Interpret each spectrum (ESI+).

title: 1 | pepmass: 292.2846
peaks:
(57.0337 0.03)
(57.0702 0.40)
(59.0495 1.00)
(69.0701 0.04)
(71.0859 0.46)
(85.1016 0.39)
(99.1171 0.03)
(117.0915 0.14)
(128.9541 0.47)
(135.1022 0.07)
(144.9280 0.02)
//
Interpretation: C16H38NO3+; most likely C16H34O3 as [M+NH4]+. No structure assigned. tR 7.6 min. CE 35.
Ranked candidates for C16H34O3 [M+NH4]+: 1-(1-decoxypropan-2-yloxy)propan-2-ol, CCCCCCCCCCOCC(C)OCC(C)O 0.11; none of these 0.89
Peak assignments: 135.1022 C6H15O3+; 117.0915 C6H13O2+; 85.1016 C6H13+; 71.0859 C5H11+; 69.0701 C5H9+; 59.0495 C3H7O+; 57.0702 C4H9+

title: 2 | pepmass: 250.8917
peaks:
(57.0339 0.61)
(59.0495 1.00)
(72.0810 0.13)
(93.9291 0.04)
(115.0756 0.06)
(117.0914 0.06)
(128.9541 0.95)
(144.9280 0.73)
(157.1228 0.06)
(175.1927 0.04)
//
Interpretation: Unknown. The spectrum may be mixed. tR 7.6 min. CE 35.

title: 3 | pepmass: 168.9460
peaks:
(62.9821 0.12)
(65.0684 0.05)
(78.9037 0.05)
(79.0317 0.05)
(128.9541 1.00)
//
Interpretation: Reads as inorganic or metal-containing ion. tR 7.6 min. CE 35.

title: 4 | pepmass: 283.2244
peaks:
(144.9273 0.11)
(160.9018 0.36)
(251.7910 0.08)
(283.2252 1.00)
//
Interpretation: Ion formula probably C15H32NaO3+. This ion alone may not settle the call. tR 7.6 min. CE 35.

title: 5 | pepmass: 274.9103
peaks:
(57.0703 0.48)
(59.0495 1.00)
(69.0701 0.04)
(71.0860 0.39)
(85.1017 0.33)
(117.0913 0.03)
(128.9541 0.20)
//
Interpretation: Unknown. The spectrum may be mixed. tR 7.6 min. CE 35.

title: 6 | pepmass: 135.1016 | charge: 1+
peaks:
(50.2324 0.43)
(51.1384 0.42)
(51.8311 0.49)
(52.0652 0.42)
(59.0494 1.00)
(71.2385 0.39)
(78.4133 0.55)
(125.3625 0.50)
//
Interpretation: The ion is C6H15O3+. This scan alone may not settle the call. Much of the strong signal is not assigned to this ion. tR 7.7 min. CE 35.

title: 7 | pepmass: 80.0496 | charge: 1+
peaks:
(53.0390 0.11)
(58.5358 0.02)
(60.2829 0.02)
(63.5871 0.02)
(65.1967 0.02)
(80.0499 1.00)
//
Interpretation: The ion is C5H6N+. This scan alone may not settle the call. tR 7.7 min. CE 35.
Peak assignments: 80.0499 precursor; 53.0390 C4H5+ (HCN lost)

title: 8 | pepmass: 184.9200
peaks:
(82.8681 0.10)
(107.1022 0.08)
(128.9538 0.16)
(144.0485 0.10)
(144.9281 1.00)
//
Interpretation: Reads as inorganic or metal-containing ion. tR 7.7 min. CE 35.

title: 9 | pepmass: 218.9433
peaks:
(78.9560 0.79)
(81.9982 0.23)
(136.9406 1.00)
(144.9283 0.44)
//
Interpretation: Reads as inorganic or metal-containing ion. tR 7.7 min. CE 35.

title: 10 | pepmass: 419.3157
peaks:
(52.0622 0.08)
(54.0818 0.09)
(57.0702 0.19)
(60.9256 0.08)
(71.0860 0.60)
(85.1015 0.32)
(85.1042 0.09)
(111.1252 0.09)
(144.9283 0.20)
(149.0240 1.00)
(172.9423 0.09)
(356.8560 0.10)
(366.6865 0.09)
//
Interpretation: C26H43O4+; most likely C26H42O4 as [M+H]+. No structure assigned. Likely class: Benzene and substituted derivatives. This scan alone may not settle the call. tR 7.7 min. CE 35.
Ranked candidates for C26H42O4 [M+H]+: Diisononyl phthalate, CC(C)CCCCCCOC(=O)c1ccccc1C(=O)OCCCCCCC(C)C 0.30; Bis(3,5,5-trimethylhexyl) phthalate, CC(CCOC(=O)c1ccccc1C(=O)OCCC(C)CC(C)(C)C)CC(C)(C)C 0.06; Dinonyl phthalate, CCCCCCCCCOC(=O)c1ccccc1C(=O)OCCCCCCCCC 0.03; Octyl decyl phthalate, CCCCCCCCCCOC(=O)c1ccccc1C(=O)OCCCCCCCC 0.03; none of these 0.58
Peak assignments: 149.0240 C8H5O3+; 85.1015 C6H13+; 71.0860 C5H11+; 57.0702 C4H9+

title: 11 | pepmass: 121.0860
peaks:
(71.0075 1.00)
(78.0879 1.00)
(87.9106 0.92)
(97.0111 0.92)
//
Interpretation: C5H13O3+; most likely C5H12O3 as [M+H]+. No structure assigned. Much of the strong signal is not assigned to this ion. tR 7.7 min. CE 35.

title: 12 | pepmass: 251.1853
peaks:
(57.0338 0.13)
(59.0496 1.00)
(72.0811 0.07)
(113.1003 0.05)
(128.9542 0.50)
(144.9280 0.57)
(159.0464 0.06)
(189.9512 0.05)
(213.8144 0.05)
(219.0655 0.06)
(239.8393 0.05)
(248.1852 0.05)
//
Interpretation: C12H27O5+; most likely C12H26O5 as [M+H]+. No structure assigned. Likely class: Organooxygen compounds. This scan alone may not settle the call. The spectrum may be mixed. tR 7.7 min. CE 35.
Ranked candidates for C12H26O5 [M+H]+: Tetrapropylene glycol, CC(O)COC(C)COC(C)COC(C)CO 0.47; CC(O)COC(C)COCC(C)OCC(C)O 0.05; 1-[2-[2-(2-hydroxypropoxy)propoxy]propoxy]propan-2-ol, CC(O)COCC(C)OCC(C)OCC(C)O 0.04; CC(O)COCC(C)OC(C)COCC(C)O 0.04; 3-[3-[3-(3-hydroxypropoxy)propoxy]propoxy]propan-1-ol, OCCCOCCCOCCCOCCCO 0.04; none of these 0.36
Peak assignments: 59.0496 C3H7O+; 57.0338 C3H5O+

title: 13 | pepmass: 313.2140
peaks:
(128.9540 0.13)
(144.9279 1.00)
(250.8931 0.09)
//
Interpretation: The ion is C16H34KO3+. This ion alone may not settle the call. Much of the strong signal is not assigned to this ion. tR 7.7 min. CE 35.

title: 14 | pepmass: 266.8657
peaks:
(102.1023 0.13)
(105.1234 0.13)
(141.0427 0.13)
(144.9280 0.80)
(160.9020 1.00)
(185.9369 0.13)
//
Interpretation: Reads as inorganic or metal-containing ion. tR 7.7 min. CE 35.

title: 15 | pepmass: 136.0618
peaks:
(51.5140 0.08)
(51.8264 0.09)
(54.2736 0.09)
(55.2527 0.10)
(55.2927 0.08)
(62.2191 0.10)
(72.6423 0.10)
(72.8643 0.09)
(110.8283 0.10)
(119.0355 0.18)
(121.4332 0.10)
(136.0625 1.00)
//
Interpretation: The ion is C5H6N5+. This scan alone may not settle the call. tR 7.7 min. CE 35.

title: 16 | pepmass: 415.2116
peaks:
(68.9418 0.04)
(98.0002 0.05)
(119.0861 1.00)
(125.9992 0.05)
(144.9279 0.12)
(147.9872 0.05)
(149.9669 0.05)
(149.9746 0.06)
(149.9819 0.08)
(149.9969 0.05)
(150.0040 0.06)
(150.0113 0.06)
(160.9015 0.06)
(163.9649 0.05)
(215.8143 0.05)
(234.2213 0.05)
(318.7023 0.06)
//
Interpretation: Ion formula probably C24H31O6+. This scan alone may not settle the call. tR 7.7 min. CE 35.
Ranked candidates: Schizandrin, COc1cc2c(c(OC)c1OC)-c1c(cc(OC)c(OC)c1OC)CC(C)(O)C(C)C2 as [M+H-H2O]+ 0.24; Dimethyldibenzylidene sorbitol, Cc1ccc(C2OC3COC(c4ccc(C)c(C)c4)OC3C(C(O)CO)O2)cc1C as [M+H]+ 0.03; none of these 0.73
Peak assignments: 119.0861 C9H11+

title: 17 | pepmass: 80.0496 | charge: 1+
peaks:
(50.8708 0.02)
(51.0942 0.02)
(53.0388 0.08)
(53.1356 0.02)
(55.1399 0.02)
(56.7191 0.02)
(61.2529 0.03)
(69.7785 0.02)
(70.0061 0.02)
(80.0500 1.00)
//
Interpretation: The ion is C5H6N+. This scan alone may not settle the call. tR 7.7 min. CE 35.

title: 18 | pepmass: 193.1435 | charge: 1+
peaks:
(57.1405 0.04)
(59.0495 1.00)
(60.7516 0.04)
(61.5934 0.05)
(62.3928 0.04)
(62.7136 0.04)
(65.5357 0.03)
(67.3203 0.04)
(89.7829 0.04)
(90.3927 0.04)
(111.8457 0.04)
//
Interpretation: The ion is C9H21O4+. This scan alone may not settle the call. tR 7.7 min. CE 35.
Peak assignments: 59.0495 C3H7O+

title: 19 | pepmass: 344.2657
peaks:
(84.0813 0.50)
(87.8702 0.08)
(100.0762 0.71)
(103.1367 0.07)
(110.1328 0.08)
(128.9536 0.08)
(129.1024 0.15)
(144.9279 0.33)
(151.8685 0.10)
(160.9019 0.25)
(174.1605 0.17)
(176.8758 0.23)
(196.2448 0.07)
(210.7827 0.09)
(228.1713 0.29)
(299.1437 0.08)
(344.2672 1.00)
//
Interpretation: Unassigned. tR 7.8 min. CE 35.

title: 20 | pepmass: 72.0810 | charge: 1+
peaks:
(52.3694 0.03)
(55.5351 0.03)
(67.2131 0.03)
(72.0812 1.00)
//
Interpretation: The ion is C4H10N+. This scan alone may not settle the call. tR 7.8 min. CE 35.

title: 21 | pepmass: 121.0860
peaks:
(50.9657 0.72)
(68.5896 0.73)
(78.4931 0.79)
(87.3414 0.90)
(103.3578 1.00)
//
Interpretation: Ion formula probably C5H13O3+. This ion alone may not settle the call. Much of the strong signal is not assigned to this ion. tR 7.8 min. CE 35.

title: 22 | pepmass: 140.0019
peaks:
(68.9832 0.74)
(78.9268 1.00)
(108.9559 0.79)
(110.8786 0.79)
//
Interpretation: Reads as inorganic or metal-containing ion. tR 7.8 min. CE 35.

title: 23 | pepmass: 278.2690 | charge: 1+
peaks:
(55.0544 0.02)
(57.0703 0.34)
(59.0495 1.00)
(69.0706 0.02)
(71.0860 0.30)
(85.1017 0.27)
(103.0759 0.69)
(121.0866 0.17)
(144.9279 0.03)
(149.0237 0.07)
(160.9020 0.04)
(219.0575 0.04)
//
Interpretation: Tentatively 1-[2-(2-methoxyethoxy)ethoxy]decane, CCCCCCCCCCOCCOCCOC or a related isomer (C15H32O3, [M+NH4]+). Likely class: Organooxygen compounds. tR 7.8 min. CE 35.
Ranked candidates for C15H32O3 [M+NH4]+: 1-[2-(2-methoxyethoxy)ethoxy]decane, CCCCCCCCCCOCCOCCOC 0.52; 2-(1-decoxypropan-2-yloxy)ethanol, CCCCCCCCCCOCC(C)OCCO 0.04; none of these 0.44
Peak assignments: 121.0866 C5H13O3+; 103.0759 C5H11O2+; 85.1017 C6H13+; 71.0860 C5H11+; 59.0495 C3H7O+; 57.0703 C4H9+

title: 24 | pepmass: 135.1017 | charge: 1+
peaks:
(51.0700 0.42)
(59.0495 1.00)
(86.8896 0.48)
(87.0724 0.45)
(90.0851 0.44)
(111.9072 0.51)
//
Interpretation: C6H15O3+; most likely C6H14O3 as [M+H]+. No structure assigned. Much of the strong signal is not assigned to this ion. tR 7.8 min. CE 35.

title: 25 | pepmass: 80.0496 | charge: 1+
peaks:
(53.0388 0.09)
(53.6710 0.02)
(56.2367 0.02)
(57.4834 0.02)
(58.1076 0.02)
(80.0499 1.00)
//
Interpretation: The ion is C5H6N+. This scan alone may not settle the call. tR 7.8 min. CE 35.
Peak assignments: 80.0499 precursor; 53.0388 C4H5+ (HCN lost)

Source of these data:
Source: Vibrio cholerae
MS platform: Thermo Fusion Orbitrap
Run details: material: bacterial cells; strain: N16961 background; method: hilic pos; factor: mutanat; sample source: Bacterial origin
Dataset: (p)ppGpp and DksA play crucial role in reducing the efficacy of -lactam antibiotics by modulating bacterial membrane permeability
